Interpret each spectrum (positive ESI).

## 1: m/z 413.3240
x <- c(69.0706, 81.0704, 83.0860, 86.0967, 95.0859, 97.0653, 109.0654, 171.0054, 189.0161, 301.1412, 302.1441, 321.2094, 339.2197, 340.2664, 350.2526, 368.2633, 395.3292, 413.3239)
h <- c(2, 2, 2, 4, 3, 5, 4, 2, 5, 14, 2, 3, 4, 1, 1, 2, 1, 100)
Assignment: Small ions: 109.0654 C7H9O+, 97.0653 C6H9O+, 95.0859 C7H11+, 86.0967 C5H12N+, 83.0860 C6H11+, 81.0704 C6H9+, 69.0706 C5H9+. Possible markers: 86.0967 (leucine or isoleucine immonium). No confident formula. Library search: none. The spectrum may be mixed. Elutes at 608 s. Energy setting: 40.

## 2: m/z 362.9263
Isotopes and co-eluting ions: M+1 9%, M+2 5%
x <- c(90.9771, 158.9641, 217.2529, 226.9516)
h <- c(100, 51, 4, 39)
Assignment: Likely inorganic or metal-containing ion. Elutes at 609 s. Energy setting: 40.

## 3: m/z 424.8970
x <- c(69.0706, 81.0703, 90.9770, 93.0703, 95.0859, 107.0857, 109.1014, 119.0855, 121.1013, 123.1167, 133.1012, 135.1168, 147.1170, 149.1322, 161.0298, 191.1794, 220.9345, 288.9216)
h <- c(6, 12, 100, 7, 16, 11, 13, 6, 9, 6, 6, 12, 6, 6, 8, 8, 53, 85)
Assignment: Small ions: 147.1170 C11H15+, 135.1168 C10H15+, 133.1012 C10H13+, 123.1167 C9H15+, 121.1013 C9H13+, 119.0855 C9H11+, 109.1014 C8H13+, 107.0857 C8H11+, 95.0859 C7H11+, 93.0703 C7H9+, 81.0703 C6H9+, 69.0706 C5H9+. No confident formula. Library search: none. The spectrum may be mixed. Elutes at 609 s. Energy setting: 40.

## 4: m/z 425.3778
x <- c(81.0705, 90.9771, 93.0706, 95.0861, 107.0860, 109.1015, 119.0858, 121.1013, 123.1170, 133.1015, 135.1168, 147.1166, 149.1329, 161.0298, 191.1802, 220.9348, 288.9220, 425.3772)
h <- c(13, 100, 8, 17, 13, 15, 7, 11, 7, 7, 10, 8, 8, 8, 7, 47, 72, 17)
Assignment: The ion is C30H49O+. Some main peaks are unassigned, so the spectrum may be mixed. The spectrum may be mixed. Elutes at 609 s. Energy setting: 40.

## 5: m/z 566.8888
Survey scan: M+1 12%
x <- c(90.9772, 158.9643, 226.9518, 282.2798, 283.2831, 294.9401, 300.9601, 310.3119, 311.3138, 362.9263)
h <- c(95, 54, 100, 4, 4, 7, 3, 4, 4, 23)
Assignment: Likely inorganic or metal-containing ion. Elutes at 609 s. Energy setting: 40.

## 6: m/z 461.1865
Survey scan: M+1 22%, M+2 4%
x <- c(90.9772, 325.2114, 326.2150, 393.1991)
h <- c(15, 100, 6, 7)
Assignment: No confident formula. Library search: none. Elutes at 609 s. Energy setting: 40.

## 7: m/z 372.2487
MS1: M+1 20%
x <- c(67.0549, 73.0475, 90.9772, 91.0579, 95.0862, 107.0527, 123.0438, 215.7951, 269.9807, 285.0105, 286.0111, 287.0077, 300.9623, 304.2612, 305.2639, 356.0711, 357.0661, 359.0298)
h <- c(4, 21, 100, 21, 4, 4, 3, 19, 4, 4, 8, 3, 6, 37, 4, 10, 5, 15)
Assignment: Tentative composition C18H34N3O5+. This spectrum alone may not be enough to confirm it. Some main peaks are unassigned, so the spectrum may be mixed. Elutes at 609 s. Energy setting: 40.

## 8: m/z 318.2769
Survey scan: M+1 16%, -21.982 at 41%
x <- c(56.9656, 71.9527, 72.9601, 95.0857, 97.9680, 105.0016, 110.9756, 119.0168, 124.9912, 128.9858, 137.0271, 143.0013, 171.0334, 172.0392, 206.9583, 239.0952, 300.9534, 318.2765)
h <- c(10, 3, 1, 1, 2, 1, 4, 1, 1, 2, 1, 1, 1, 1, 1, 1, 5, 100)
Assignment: The ion is C19H37NNaO+. Another ion of the same compound would help confirm this. Elutes at 609 s. Energy setting: 40.

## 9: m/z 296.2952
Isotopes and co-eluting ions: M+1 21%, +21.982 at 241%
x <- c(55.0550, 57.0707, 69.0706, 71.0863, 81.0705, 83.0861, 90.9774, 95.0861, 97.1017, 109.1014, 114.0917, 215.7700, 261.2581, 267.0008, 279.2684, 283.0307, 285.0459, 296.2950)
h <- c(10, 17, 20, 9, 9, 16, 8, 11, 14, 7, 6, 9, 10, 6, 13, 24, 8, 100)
assignment <- c("C4H7+", "C4H9+", "C5H9+", "C5H11+", "C6H9+", "C6H11+", NA, "C7H11+", "C7H13+", "C8H13+", "C6H12NO+", NA, "C19H33+ loss of H2O + NH3", NA, "C19H35O+ loss of NH3", NA, NA, "C19H38NO+ (precursor)")
Assignment: The ion is C19H38NO+. Elutes at 609 s. Energy setting: 40.

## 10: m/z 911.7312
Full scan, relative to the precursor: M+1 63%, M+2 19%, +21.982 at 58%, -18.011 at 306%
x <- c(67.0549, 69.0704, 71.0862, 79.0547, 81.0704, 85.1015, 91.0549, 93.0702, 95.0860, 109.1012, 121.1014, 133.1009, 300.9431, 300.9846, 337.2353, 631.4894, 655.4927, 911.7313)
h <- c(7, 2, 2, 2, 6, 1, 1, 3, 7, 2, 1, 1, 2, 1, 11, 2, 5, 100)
assignment <- c("C5H7+", "C5H9+", "C5H11+", "C6H7+", "C6H9+", "C6H13+", "C7H7+", "C7H9+", "C7H11+", "C8H13+", "C9H13+", "C10H13+", NA, NA, "C18H34NaO4+", NA, "C39H68NaO6+", "C55H100NaO8+ (precursor)")
Assignment: Tentative composition C55H100NaO8+. Elutes at 611 s. Energy setting: 40.

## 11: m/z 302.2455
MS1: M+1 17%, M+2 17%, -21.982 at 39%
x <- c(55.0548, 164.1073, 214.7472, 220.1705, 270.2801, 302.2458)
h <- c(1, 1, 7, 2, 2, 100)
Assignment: The ion is C18H33NNaO+. Another ion of the same compound would help confirm this. Elutes at 611 s. Energy setting: 40.

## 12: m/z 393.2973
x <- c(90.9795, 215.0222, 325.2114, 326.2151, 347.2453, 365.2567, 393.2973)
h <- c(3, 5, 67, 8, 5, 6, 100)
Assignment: The ion is C22H42NaO4+. A better scan would help confirm this. The spectrum may be mixed. Elutes at 611 s. Energy setting: 40.

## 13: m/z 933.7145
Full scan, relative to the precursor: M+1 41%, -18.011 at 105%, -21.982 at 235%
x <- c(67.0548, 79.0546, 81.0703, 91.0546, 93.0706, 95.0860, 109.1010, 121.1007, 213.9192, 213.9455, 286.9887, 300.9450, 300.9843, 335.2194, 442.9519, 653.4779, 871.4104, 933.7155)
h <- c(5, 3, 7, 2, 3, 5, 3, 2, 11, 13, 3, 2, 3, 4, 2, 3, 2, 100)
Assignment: Tentative composition C57H98NaO8+. This spectrum alone may not be enough to confirm it. Elutes at 611 s. Energy setting: 40.

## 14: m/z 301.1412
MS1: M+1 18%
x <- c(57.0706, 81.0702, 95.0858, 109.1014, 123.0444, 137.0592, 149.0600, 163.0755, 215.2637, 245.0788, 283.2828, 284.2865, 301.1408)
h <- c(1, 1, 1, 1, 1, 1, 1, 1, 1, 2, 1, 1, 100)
assignment <- c("C4H9+", "C6H9+", "C7H11+", "C8H13+", "C7H7O2+", "C8H9O2+", "C9H9O2+", "C10H11O2+", NA, "C12H14NaO4+ loss of C4H8", NA, NA, "C16H22NaO4+ (precursor)")
Assignment: Tentative composition C16H22NaO4+. May be an in-source fragment. Elutes at 612 s. Energy setting: 40.

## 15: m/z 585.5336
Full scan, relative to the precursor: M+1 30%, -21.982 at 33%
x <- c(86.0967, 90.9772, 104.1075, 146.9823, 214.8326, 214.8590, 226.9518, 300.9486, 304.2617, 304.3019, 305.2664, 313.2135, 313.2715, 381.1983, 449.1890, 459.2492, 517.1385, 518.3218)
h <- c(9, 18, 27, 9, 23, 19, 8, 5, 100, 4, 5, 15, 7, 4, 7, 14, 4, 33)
assignment <- c("C5H12N+", NA, "C5H14NO+", NA, NA, NA, NA, NA, "C18H35NNaO+", "C21H38N+", NA, NA, NA, NA, NA, NA, NA, NA)
Assignment: Tentative composition C36H70N2NaO2+. A better scan would help confirm this. Elutes at 612 s. Energy setting: 40.

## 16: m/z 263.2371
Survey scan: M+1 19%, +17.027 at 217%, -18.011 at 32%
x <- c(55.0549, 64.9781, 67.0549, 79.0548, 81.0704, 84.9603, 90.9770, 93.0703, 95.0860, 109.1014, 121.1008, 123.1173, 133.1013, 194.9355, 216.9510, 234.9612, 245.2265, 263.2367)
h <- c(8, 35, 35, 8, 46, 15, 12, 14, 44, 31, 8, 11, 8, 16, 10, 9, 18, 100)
assignment <- c("C4H7+", NA, "C5H7+", "C6H7+", "C6H9+", NA, NA, "C7H9+", "C7H11+", "C8H13+", "C9H13+", "C9H15+", "C10H13+", NA, NA, NA, "C18H29+ loss of H2O", "C18H31O+ (precursor)")
Assignment: The ion is C18H31O+. Elutes at 612 s. Energy setting: 40.

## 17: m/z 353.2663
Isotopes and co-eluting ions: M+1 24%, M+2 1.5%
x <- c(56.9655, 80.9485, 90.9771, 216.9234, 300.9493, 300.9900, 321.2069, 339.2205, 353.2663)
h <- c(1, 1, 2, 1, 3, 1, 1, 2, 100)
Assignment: Tentative composition C19H38NaO4+. A better scan would help confirm this. Elutes at 612 s. Energy setting: 40.

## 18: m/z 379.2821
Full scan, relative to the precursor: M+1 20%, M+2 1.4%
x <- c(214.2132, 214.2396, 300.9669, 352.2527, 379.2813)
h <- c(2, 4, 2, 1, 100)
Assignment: The ion is C21H40NaO4+. Another ion of the same compound would help confirm this. Elutes at 612 s. Energy setting: 40.

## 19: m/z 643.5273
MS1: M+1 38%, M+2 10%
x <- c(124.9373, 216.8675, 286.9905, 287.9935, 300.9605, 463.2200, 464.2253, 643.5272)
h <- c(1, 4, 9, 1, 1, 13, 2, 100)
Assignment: Tentative composition C39H72NaO5+. A better scan would help confirm this. Elutes at 613 s. Energy setting: 40.

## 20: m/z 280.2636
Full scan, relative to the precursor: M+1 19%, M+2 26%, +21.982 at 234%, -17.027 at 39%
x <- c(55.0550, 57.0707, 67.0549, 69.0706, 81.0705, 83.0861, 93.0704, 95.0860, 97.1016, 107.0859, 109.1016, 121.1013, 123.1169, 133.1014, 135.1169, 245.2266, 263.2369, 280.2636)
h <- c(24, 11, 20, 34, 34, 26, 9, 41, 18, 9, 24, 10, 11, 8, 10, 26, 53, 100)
assignment <- c("C4H7+", "C4H9+", "C5H7+", "C5H9+", "C6H9+", "C6H11+", "C7H9+", "C7H11+", "C7H13+", "C8H11+", "C8H13+", "C9H13+", "C9H15+", "C10H13+", "C10H15+", "C18H29+ loss of H2O + NH3", "C18H31O+ loss of NH3", "C18H34NO+ (precursor)")
Assignment: A weak lead: FA 18:2 amide, C18H33NO, [M+H]+. Elutes at 613 s. Energy setting: 40.

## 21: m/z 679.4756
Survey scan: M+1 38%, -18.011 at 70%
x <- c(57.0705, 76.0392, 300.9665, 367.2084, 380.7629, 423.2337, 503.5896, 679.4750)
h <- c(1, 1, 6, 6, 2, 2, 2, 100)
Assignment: Tentative composition C37H68NaO9+. Another ion of the same compound would help confirm this. Elutes at 613 s. Energy setting: 40.

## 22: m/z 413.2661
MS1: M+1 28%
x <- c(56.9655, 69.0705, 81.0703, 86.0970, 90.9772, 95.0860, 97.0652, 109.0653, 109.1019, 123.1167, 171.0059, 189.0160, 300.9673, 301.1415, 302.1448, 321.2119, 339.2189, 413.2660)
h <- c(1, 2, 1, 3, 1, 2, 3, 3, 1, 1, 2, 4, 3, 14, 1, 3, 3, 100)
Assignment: Small ions: 123.1167 C9H15+, 109.1019 C8H13+, 109.0653 C7H9O+, 97.0652 C6H9O+, 95.0860 C7H11+, 86.0970 C5H12N+, 81.0703 C6H9+, 69.0705 C5H9+. Possible markers: 86.0970 (leucine or isoleucine immonium). No confident formula. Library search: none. Elutes at 613 s. Energy setting: 40.

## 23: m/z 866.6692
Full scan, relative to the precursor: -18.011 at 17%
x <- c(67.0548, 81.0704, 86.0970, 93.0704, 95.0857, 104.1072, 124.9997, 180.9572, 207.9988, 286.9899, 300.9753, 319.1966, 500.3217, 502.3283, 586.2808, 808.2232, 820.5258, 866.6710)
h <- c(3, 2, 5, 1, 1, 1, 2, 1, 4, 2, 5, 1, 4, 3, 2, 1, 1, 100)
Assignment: Small ions: 104.1072 C5H14NO+, 95.0857 C7H11+, 93.0704 C7H9+, 86.0970 C5H12N+, 81.0704 C6H9+, 67.0548 C5H7+. Possible markers: 104.1072 (choline). No confident formula. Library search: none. Elutes at 613 s. Energy setting: 40.

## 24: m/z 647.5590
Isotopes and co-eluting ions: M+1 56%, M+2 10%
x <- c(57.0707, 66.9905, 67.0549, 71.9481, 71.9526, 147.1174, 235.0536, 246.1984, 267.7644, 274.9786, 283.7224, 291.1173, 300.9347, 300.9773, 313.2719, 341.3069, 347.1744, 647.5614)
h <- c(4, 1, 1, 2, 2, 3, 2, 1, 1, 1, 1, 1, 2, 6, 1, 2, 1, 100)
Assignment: Small ions: 147.1174 C11H15+, 67.0549 C5H7+, 57.0707 C4H9+. No confident formula. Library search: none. Elutes at 614 s. Energy setting: 40.

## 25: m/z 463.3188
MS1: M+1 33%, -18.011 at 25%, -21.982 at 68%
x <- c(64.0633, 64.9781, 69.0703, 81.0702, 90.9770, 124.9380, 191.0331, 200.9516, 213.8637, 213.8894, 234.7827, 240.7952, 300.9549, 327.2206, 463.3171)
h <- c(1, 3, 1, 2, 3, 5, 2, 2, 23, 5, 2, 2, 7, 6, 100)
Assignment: Tentative composition C29H44NaO3+. Another ion of the same compound would help confirm this. Elutes at 614 s. Energy setting: 40.

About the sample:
Source: Triticum aestivum
Acquired on: Thermo Q Exactive HF-X Orbitrap
Material: grain
Strain: Zhoumai 22
Method: positive polarity, C18
Extract: 80% methanol
Run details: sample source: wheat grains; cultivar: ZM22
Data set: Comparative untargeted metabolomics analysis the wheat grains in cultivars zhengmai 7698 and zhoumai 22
